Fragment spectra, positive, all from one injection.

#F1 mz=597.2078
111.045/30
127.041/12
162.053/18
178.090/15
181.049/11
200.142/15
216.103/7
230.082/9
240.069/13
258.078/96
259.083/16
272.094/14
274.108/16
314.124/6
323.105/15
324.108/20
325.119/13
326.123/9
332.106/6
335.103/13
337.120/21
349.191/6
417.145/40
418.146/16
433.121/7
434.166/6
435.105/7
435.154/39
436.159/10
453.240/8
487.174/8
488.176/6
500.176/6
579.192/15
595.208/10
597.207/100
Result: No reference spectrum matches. Formula: undetermined. Losses from the precursor: C6H10O5 to 435.154, C6H12O6 to 417.145. RT = 3.4 min

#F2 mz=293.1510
120.070/3
121.075/3
133.076/7 C8H9N2+ (C7H12O4 lost)
149.072/3
161.072/31 C9H9N2O+ (C6H12O3 lost)
162.078/4
164.071/1
178.075/7
179.083/100 C9H11N2O2+ (C6H10O2 lost)
180.085/9
205.100/1
293.151/35 C15H21N2O4+ precursor
Result: Tentative composition C15H21N2O4+. Confidence 0.70. RT = 3.5 min

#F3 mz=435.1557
119.052/5
120.082/6 C8H10N+
123.058/2
137.061/26 C8H9O2+
164.069/2
169.136/3
245.102/2
257.091/2
267.075/2
271.099/2
299.103/98
300.106/23
301.116/3
433.178/3
433.208/3
435.157/100 C22H24N2NaO6+ precursor
Result: Tentative composition C22H24N2NaO6+. Another ion of the same compound would help confirm this. Confidence 0.80. RT = 3.5 min

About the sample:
Source given for the study: food metagenome
Mass spectrometer: maXis
Extract: ethanol
Material: food and beverage
Method: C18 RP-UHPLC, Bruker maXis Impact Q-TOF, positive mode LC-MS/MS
Dataset: Global Foodomics dataset 3500
